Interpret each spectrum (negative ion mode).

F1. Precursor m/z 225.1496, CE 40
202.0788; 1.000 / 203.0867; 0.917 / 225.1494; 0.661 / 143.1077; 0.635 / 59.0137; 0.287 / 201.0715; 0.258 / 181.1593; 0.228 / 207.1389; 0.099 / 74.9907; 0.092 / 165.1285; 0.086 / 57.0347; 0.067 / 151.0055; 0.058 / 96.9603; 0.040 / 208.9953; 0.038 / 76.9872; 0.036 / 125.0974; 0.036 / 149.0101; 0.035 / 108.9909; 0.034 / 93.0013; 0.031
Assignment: C13H21O3-; most likely C13H22O3 as [M-H]-. No structure assigned. The spectrum may be mixed. Retention 0.5 min.

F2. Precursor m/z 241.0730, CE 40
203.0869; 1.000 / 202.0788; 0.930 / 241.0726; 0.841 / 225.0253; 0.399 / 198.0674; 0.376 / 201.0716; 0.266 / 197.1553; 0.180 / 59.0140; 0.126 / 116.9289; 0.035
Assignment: Precursor loses HNCO to 198.0674. No confident formula. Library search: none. The spectrum may be mixed. Retention 0.5 min.

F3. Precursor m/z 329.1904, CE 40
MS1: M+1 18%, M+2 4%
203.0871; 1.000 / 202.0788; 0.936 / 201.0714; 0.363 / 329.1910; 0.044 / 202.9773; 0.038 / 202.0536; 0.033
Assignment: Likely copper adduct ion: CuC18H34O-. Retention 0.6 min.

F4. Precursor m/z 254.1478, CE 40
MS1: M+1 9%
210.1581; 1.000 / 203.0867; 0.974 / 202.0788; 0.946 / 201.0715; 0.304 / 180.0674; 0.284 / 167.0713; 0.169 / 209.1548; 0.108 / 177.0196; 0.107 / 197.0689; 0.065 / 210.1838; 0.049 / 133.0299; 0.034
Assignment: The ion is C14H21O4-. What was isolated is the M+1 isotope of that ion. Retention 0.5 min.

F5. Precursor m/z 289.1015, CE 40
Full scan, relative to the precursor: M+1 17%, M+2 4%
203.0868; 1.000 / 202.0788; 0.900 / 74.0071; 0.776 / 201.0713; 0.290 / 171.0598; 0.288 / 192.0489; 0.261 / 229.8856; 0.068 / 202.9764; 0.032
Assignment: C15H17N2O2S-; most likely C15H18N2O2S as [M-H]-. No structure assigned. Retention 0.6 min.

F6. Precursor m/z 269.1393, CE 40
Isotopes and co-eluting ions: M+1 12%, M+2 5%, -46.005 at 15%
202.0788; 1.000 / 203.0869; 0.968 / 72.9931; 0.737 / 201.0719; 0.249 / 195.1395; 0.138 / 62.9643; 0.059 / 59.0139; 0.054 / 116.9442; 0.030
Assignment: Precursor loses C2H2O3 to 195.1395. No confident formula. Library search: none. Retention 0.5 min.

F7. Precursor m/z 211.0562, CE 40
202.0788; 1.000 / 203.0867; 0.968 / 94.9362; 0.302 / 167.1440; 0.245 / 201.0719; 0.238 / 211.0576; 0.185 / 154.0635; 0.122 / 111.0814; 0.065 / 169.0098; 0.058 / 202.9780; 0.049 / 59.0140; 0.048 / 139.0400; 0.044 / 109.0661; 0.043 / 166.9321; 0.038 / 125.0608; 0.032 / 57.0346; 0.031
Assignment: No confident formula. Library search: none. The spectrum may be mixed. Retention 0.5 min.

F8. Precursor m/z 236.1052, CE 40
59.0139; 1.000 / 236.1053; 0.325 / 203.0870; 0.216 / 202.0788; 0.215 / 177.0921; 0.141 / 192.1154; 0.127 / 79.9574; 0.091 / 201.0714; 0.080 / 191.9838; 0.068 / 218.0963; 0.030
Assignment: Ranked ion formulas (unconfirmed): C9H19NO4P- (44% of fragment height). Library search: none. The spectrum may be mixed. Retention 0.5 min.

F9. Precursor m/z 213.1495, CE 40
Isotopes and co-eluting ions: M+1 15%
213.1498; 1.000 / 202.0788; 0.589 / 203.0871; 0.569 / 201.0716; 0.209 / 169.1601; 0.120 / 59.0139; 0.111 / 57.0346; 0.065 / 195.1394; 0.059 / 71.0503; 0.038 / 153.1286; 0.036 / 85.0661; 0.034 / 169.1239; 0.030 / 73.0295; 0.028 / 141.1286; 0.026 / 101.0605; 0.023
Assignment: C12H21O3-; most likely C12H22O3 as [M-H]-. No structure assigned. Some main peaks are unassigned, so the spectrum may be mixed. Retention 0.5 min.

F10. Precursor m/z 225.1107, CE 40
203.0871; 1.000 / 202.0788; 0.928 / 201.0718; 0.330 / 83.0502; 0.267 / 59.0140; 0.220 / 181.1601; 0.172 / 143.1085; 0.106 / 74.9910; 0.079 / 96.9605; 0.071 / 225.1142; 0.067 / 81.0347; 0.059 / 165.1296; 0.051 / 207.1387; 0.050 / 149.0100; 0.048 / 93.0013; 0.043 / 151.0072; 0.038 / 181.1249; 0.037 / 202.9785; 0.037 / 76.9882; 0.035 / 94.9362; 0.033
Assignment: The ion is C10H18NaO4-. This ion alone may not settle the call. Some main peaks are unassigned, so the spectrum may be mixed. The spectrum may be mixed. Retention 0.5 min.

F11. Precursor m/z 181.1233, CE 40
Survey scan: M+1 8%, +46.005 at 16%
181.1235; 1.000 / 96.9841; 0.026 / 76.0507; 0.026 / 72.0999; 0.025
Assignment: Best ion formula, uncertain: C11H17O2-. Retention 0.5 min.

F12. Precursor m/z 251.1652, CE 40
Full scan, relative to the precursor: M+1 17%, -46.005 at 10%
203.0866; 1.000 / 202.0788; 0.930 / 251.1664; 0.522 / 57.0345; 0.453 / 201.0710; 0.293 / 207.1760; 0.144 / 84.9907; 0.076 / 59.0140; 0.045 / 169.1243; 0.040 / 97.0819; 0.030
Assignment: Best ion formula, uncertain: C15H23O3-. Some main peaks are unassigned, so the spectrum may be mixed. Retention 0.5 min.

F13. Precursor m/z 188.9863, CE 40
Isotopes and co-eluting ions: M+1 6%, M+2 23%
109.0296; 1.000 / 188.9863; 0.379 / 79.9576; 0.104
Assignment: [M-H]- of C6H6O5S; best candidate, uncertain: Dobesilic acid, O=S(=O)(O)c1cc(O)ccc1O. Retention 0.6 min.
Candidates for C6H6O5S [M-H]-, with the chance of each: Dobesilic acid, O=S(=O)(O)c1cc(O)ccc1O 0.53; Quinol sulfate, O=S(=O)(O)Oc1ccc(O)cc1 0.10; resorcinol sulfate, O=S(=O)(O)Oc1cccc(O)c1 0.03; not listed 0.34
Peak assignments: 109.0296 = C6H5O2- (loss of SO3); 188.9863 = C6H5O5S- precursor

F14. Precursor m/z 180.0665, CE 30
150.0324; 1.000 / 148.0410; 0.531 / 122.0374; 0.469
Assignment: C9H10NO3-; most likely C9H11NO3 as [M-H]-. No structure assigned. The spectrum may be mixed. Retention 0.6 min.
Peak assignments: 122.0374 = C7H6O2-•; 148.0410 = C8H6NO2- (loss of CH4O); 150.0324 = C8H6O3-•

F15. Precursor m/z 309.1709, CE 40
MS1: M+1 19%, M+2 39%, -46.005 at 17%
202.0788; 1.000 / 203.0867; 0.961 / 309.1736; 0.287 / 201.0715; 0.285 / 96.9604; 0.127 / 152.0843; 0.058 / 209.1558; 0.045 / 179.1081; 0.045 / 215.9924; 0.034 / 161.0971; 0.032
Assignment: Best ion formula, uncertain: C17H25O5-. This spectrum alone may not be enough to confirm it. Some main peaks are unassigned, so the spectrum may be mixed. Retention 0.5 min.

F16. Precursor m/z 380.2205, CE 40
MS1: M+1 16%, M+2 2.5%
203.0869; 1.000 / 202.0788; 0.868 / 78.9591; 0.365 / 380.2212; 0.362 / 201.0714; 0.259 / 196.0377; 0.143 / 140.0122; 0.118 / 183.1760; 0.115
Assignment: Ranked ion formulas (unconfirmed): C17H35NO6P- (83% of fragment height). The first would be C17H36NO6P as [M-H]-. Under C17H35NO6P-: fragment formulas: 196.0377 C5H11NO5P-, 183.1760 C12H23O-, 140.0122 C2H7NO4P-, 78.9591 O3P-. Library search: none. Retention 0.6 min.

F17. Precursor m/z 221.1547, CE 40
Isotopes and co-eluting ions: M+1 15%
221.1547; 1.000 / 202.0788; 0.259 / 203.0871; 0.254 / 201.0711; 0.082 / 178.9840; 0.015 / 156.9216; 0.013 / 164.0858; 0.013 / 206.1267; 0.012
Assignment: Best ion formula, uncertain: C14H21O2-. Retention 0.5 min.

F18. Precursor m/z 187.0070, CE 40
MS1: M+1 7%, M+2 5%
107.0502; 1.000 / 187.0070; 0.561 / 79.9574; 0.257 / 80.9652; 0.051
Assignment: Likely p-Cresol sulfate, Cc1ccc(OS(=O)(=O)O)cc1 (C7H8O4S, [M-H]-). Class: Organic sulfuric acids and derivatives. Retention 0.5 min.
Candidates for C7H8O4S [M-H]-, with the chance of each: p-Cresol sulfate, Cc1ccc(OS(=O)(=O)O)cc1 0.74; o-cresol sulfate, Cc1ccccc1OS(=O)(=O)O 0.05; not listed 0.21
Peak assignments: 80.9652 = HO3S-; 107.0502 = C7H7O- (loss of SO3); 187.0070 = C7H7O4S- precursor

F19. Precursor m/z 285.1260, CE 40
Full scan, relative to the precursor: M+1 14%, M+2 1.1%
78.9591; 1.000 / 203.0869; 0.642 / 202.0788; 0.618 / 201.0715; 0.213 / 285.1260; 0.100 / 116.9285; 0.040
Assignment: Best ion formula, uncertain: C14H22O4P-. Some main peaks are unassigned, so the spectrum may be mixed. Retention 0.6 min.

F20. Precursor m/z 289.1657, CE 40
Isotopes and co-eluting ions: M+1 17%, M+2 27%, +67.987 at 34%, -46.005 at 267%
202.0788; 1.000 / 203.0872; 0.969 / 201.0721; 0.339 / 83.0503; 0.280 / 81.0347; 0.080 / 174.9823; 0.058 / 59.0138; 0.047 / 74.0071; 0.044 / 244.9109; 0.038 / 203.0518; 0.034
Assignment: No confident formula. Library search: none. Retention 0.5 min.

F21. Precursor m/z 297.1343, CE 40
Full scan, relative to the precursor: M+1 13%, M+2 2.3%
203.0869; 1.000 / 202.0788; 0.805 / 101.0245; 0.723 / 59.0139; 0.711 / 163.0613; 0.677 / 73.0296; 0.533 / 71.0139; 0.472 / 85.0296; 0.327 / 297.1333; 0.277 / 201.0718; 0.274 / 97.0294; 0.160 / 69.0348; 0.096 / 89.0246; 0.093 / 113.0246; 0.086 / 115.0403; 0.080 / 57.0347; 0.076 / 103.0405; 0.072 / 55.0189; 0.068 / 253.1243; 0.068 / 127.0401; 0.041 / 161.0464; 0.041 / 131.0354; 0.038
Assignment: C15H21O6-; most likely C15H22O6 as [M-H]-. No structure assigned. Retention 0.5 min.
Peak assignments: 55.0189 = C3H3O-; 57.0347 = C3H5O-; 59.0139 = C2H3O2-; 69.0348 = C4H5O-; 71.0139 = C3H3O2-; 73.0296 = C3H5O2-; 85.0296 = C4H5O2-; 89.0246 = C3H5O3-; 97.0294 = C5H5O2-; 101.0245 = C4H5O3-; 103.0405 = C4H7O3-; 113.0246 = C5H5O3-; 115.0403 = C5H7O3-; 127.0401 = C6H7O3-; 161.0464 = C6H9O5-; 163.0613 = C6H11O5-; 297.1333 = C15H21O6- precursor

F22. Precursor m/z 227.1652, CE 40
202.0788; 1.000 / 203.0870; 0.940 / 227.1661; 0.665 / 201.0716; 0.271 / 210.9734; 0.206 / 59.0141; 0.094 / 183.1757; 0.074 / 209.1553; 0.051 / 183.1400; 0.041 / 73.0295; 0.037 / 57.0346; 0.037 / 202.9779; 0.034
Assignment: Best ion formula, uncertain: C13H23O3-. Some main peaks are unassigned, so the spectrum may be mixed. The spectrum may be mixed. Retention 0.5 min.

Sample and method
Acquired on: Thermo Orbitrap Exploris 120
Run type: pooled QC
Sample: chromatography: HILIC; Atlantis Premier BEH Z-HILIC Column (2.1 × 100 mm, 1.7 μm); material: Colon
Study: Metabolic Flux Analysis of Glycolysis and the Pentose Phosphate Pathway Using U-¹³C-Glucose Stable Isotope Tracing in WT type and TIGAR-knockout HIEC-6 cells
